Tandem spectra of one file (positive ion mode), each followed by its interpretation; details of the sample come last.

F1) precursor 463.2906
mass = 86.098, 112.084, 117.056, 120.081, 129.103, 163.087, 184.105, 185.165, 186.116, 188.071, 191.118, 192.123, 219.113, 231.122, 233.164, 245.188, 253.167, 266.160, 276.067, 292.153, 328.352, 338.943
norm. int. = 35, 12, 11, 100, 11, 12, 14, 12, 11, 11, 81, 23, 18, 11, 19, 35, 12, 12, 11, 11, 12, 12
Ion formula probably C24H39N4O5+. RT 3.1 min.
Annotated peaks: 120.081 C8H10N+; 129.103 C6H13N2O+; 163.087 C9H11N2O+; 185.165 C10H21N2O+; 186.116 C12H14N2+•; 188.071 C11H10NO2+; 191.118 C11H15N2O+; 219.113 C12H15N2O2+; 231.122 C11H19O5+; 233.164 C14H21N2O+; 245.188 C15H23N3+•; 253.167 C12H21N4O2+; 292.153 C16H22NO4+

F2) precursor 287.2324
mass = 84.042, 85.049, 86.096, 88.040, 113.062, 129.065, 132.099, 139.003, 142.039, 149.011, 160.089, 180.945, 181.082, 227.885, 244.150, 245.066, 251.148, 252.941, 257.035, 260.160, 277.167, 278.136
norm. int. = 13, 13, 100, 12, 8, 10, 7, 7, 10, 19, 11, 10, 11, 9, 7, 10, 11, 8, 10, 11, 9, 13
Ion C15H31N2O3+, likely [M+H]+ of C15H30N2O3; structure open. A better scan would help confirm this. RT 3.3 min.
Annotated peaks: 86.096 C5H12N+; 88.040 C3H6NO2+; 129.065 C5H9N2O2+
Structure candidates for C15H30N2O3 [M+H]+, most likely first: 0.08 CCC(C)C(NC(=O)NC(C)CCCC(C)C)C(=O)O; 0.03 4-methyl-2-(octylcarbamoylamino)pentanoic acid, CCCCCCCCNC(=O)NC(CC(C)C)C(=O)O; 0.03 4-methyl-2-(octan-2-ylcarbamoylamino)pentanoic acid, CCCCCCC(C)NC(=O)NC(CC(C)C)C(=O)O; 0.86 none of these

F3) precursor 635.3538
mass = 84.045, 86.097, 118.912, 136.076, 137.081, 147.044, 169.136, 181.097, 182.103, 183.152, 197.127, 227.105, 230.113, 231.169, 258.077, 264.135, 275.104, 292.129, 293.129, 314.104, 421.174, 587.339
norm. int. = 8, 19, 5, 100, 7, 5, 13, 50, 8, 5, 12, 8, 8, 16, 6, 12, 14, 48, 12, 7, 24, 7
Small ions: 86.097 C5H12N+, 84.045 C4H6NO+. RT 3.3 min.

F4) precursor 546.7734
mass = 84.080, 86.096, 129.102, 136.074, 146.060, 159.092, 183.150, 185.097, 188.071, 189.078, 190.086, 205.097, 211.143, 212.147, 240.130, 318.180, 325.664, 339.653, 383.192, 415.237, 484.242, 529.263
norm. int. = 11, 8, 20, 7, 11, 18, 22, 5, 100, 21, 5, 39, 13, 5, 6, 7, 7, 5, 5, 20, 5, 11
Small ions: 159.092 C10H11N2+, 86.096 C5H12N+, 84.080 C5H10N+. RT 2.7 min.

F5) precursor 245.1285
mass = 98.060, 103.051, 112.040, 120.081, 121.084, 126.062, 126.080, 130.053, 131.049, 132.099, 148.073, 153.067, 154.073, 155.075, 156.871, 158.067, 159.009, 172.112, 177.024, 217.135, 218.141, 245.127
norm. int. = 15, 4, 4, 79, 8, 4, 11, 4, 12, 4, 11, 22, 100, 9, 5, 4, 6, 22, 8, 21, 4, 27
[M+H]+ of C14H16N2O2; probably cyclo(L-Phe-D-Pro), O=C1NC(Cc2ccccc2)C(=O)N2CCCC12 or a near isomer. RT 2.7 min.
Annotated peaks: 98.060 C5H8NO+; 103.051 C3H7N2O2+; 120.081 C8H10N+; 131.049 C9H7O+; 154.073 C7H10N2O2+•; 172.112 C12H14N+ loss of C2H3NO2; 217.135 C13H17N2O+ loss of CO; 245.127 precursor
Structure candidates for C14H16N2O2 [M+H]+, most likely first: 0.80 cyclo(L-Phe-D-Pro), O=C1NC(Cc2ccccc2)C(=O)N2CCCC12; 0.20 none of these

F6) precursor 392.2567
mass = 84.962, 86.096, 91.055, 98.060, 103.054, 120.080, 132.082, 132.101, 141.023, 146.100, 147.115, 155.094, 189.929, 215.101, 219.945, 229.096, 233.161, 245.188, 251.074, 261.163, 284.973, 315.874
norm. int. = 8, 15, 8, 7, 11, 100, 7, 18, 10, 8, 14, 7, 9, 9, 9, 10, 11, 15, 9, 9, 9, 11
Composition C21H34N3O4+; not identified further. A better scan would help confirm this. RT 3.0 min.
Annotated peaks: 86.096 C5H12N+; 91.055 C7H7+; 98.060 C5H8NO+; 103.054 C8H7+; 120.080 C8H10N+; 132.101 C6H14NO2+; 245.188 C15H23N3+•; 261.163 C20H21+
Structure candidates for C21H33N3O4 [M+H]+, most likely first: 0.13 Leu-Phe-Leu, CC(C)CC(N)C(=O)NC(Cc1ccccc1)C(=O)NC(CC(C)C)C(=O)O; 0.07 Ile-Phe-Leu, CCC(C)C(N)C(=O)NC(Cc1ccccc1)C(=O)NC(CC(C)C)C(=O)O; 0.05 Phe-Leu-Leu, CC(C)CC(NC(=O)C(CC(C)C)NC(=O)C(N)Cc1ccccc1)C(=O)O; 0.04 Leu-Phe-Ile, CCC(C)C(NC(=O)C(Cc1ccccc1)NC(=O)C(N)CC(C)C)C(=O)O; 0.04 Phe-Leu-Ile, CCC(C)C(NC(=O)C(CC(C)C)NC(=O)C(N)Cc1ccccc1)C(=O)O; 0.67 none of these

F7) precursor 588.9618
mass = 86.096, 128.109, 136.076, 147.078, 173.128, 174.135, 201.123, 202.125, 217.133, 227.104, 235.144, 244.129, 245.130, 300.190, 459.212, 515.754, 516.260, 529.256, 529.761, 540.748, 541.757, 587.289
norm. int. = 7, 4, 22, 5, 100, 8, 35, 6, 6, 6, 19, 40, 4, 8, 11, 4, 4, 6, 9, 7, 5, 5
Small ions: 136.076 C8H10NO+, 86.096 C5H12N+. RT 3.2 min.

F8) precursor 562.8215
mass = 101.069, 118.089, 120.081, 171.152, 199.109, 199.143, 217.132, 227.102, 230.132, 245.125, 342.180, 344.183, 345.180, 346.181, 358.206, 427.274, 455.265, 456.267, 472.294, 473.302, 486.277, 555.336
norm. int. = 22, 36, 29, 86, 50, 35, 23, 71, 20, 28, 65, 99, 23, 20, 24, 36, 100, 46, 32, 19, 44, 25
Small ions: 120.081 C8H10N+. RT 3.1 min.

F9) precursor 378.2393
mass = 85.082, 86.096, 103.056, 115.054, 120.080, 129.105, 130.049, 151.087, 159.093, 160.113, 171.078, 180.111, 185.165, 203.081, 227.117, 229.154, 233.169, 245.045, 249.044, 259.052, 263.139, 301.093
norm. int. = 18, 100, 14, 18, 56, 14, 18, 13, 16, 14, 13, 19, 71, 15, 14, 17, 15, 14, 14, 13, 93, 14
Ion formula probably C20H32N3O4+. RT 2.7 min.
Annotated peaks: 86.096 C5H12N+; 115.054 C9H7+; 120.080 C8H10N+; 130.049 C5H8NO3+; 151.087 C8H11N2O+; 171.078 C10H9N3+•; 185.165 C10H21N2O+; 203.081 C11H11N2O2+; 229.154 C11H21N2O3+; 263.139 C14H19N2O3+
Structure candidates for C20H31N3O4 [M+H]+, most likely first: 0.07 Val-Ile-Phe, CCC(C)C(NC(=O)C(N)C(C)C)C(=O)NC(Cc1ccccc1)C(=O)O; 0.07 Ile-Val-Phe, CCC(C)C(N)C(=O)NC(C(=O)NC(Cc1ccccc1)C(=O)O)C(C)C; 0.04 Leu-Val-Phe, CC(C)CC(N)C(=O)NC(C(=O)NC(Cc1ccccc1)C(=O)O)C(C)C; 0.82 none of these

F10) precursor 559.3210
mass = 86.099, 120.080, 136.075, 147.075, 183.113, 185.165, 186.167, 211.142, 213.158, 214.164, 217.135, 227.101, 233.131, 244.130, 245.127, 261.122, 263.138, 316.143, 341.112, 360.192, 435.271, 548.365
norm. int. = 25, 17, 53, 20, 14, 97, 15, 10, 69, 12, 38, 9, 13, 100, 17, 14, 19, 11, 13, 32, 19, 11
Small ions: 120.080 C8H10N+. RT 2.8 min.

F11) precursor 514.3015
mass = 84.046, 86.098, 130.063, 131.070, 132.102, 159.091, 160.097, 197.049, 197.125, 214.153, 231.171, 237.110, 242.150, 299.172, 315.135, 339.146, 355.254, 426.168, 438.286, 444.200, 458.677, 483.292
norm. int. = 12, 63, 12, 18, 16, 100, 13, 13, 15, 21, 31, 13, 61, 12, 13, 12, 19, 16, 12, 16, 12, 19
Ion formula probably C27H40N5O5+. RT 3.2 min.
Annotated peaks: 131.070 C6H11O3+; 132.102 C6H14NO2+; 159.091 C10H11N2+; 197.125 C5H17N4O4+; 231.171 C11H23N2O3+; 237.110 C11H15N3O3+•; 242.150 C11H20N3O3+; 299.172 C13H23N4O4+; 315.135 C17H19N2O4+; 339.146 C18H19N4O3+; 438.286 C25H36N5O2+ loss of C2H4O3

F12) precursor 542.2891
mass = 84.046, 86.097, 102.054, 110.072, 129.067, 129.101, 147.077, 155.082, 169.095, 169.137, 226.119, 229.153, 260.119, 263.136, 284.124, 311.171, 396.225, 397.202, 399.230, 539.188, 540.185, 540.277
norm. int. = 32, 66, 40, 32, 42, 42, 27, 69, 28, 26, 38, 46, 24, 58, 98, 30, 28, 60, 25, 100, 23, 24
Small ions: 155.082 C7H11N2O2+, 102.054 C4H8NO2+, 86.097 C5H12N+. RT 2.6 min.

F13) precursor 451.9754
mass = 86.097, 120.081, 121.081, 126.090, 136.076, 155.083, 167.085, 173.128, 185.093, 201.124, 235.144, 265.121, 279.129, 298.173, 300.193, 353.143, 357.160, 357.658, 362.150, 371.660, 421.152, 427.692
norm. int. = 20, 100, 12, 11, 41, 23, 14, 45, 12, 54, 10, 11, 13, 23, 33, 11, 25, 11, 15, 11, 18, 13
Small ions: 136.076 C8H10NO+, 120.081 C8H10N+, 86.097 C5H12N+. RT 2.8 min.

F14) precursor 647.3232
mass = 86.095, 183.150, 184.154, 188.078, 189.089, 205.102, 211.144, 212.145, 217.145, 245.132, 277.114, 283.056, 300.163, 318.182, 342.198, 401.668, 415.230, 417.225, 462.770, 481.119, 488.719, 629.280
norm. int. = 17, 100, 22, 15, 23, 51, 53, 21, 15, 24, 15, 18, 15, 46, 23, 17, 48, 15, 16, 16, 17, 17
Ion C31H47N6O7S+, likely [M+H]+ of C31H46N6O7S; structure open. A better scan would help confirm this. RT 3.0 min.
Annotated peaks: 183.150 C10H19N2O+; 188.078 C5H10N5O3+; 189.089 C8H9N6+; 205.102 C16H13+; 211.144 C11H19N2O2+; 217.145 C12H17N4+; 277.114 C9H17N4O6+; 300.163 C15H26NO3S+; 318.182 C17H24N3O3+

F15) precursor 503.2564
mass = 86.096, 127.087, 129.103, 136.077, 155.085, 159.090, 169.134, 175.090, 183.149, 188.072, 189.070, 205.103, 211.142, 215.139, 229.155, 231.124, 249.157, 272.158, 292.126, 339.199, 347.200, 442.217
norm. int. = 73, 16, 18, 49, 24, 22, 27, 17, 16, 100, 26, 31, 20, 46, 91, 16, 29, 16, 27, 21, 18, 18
Small ions: 169.134 C9H17N2O+, 155.085 C12H11+, 127.087 C6H11N2O+, 86.096 C5H12N+. RT 2.7 min.

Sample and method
Source: Cutibacterium acnes
MS platform: maXis
Run details: medium: fecal culture medium with bile salts; time: 72 h anaerobic incubation; strain: Propionibacterium acnes HL005PA2; extract: methanol; method: polar C18 reverse phase, positive ESI, maXis Q-ToF; material: bacterial culture
Study: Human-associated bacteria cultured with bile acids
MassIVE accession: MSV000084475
